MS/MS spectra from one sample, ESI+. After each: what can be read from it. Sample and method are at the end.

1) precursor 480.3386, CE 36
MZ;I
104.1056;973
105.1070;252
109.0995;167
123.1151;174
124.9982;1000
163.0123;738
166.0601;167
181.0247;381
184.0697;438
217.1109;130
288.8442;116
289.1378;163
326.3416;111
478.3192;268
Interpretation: Fragments with one fitting formula: 123.1151 C9H15+, 109.0995 C8H13+, 104.1056 C5H14NO+. No confident formula. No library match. Elutes at 17.1 min.

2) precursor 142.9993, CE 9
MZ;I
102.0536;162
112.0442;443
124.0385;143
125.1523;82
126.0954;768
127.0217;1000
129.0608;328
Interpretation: No confident formula. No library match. Elutes at 19.1 min.

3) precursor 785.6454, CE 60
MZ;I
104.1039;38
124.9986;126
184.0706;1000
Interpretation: Composition C45H90N2O6P+; not identified further. Elutes at 12.7 min.

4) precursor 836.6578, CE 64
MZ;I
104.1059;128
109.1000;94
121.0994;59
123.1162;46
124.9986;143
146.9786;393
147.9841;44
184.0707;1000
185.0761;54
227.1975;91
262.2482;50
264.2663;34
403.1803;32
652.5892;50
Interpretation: Fragments with one fitting formula: 121.0994 C9H13+, 109.1000 C8H13+, 104.1059 C5H14NO+. No confident formula. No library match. Elutes at 12.5 min.

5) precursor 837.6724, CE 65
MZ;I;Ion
104.1056;94;C5H14NO+
124.9976;243;C4HN2O3+
146.9798;219;
166.0601;78;
184.0707;1000;
185.0751;132;
Interpretation: Ion formula probably C47H95N2NaO6P+. Another ion of the same compound would help confirm this. (p = 0.82). Elutes at 13.5 min.

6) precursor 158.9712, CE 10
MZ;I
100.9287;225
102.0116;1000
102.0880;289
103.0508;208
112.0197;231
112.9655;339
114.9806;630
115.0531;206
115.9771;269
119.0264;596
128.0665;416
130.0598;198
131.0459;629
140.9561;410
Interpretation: Neutral losses: CO2 to 114.9806, CH2O2 to 112.9655. No confident formula. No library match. Elutes at 18.0 min.

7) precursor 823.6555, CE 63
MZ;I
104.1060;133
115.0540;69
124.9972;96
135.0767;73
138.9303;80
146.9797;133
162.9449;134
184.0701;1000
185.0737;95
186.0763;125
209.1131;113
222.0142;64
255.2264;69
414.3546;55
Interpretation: Fragments with one fitting formula: 115.0540 C9H7+, 104.1060 C5H14NO+. No confident formula. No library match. Elutes at 13.1 min.

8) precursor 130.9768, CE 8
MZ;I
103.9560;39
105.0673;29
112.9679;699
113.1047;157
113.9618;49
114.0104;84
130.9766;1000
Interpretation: Likely inorganic or metal-containing ion. (p = 0.80). Elutes at 18.0 min.

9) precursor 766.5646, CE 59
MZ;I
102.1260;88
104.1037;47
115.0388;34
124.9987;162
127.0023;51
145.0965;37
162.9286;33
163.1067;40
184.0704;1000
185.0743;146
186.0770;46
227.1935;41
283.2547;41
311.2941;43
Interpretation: Fragments with one fitting formula: 127.0023 C5H3O4+, 102.1260 C6H16N+. No confident formula. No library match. Elutes at 14.4 min.

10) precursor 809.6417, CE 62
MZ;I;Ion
124.9979;297;
146.9781;58;
184.0708;1000;C5H15NO4P+
Interpretation: Ion formula probably C47H90N2O6P+. A better scan would help confirm this. (p = 0.81). Elutes at 12.5 min.

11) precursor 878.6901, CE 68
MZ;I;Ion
104.1062;75;C5H14NO+
105.1100;46;
124.9981;301;C2H6O4P+
184.0712;1000;C5H15NO4P+
185.0709;32;
222.0159;34;
227.1984;137;C14H27O2+
233.0668;32;
242.0171;32;
Interpretation: Probably PC O-44:5, C52H96NO7P, as [M+H]+. (p = 0.71). Elutes at 13.1 min.

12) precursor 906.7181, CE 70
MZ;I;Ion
104.1052;55;C5H14NO+
124.9977;253;
184.0707;1000;C5H15NO4P+
185.0737;56;
Interpretation: Ion C54H101NO7P+, likely [M+H]+ of C54H100NO7P; structure open. (p = 0.83). Elutes at 12.4 min.

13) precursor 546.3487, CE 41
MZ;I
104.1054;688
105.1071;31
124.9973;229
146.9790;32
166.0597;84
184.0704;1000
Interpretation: Composition C26H54NNaO7P+; not identified further. Another ion of the same compound would help confirm this. Elutes at 16.8 min.

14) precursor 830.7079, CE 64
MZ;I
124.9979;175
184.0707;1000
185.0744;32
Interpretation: Ion formula probably C47H97N3O6P+. Another ion of the same compound would help confirm this. (p = 0.86). Elutes at 13.1 min.

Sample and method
Species: Homo sapiens
MS platform: Agilent 6550 QTOF
Material: follicular fluid
Method: RPLC positive mode
Run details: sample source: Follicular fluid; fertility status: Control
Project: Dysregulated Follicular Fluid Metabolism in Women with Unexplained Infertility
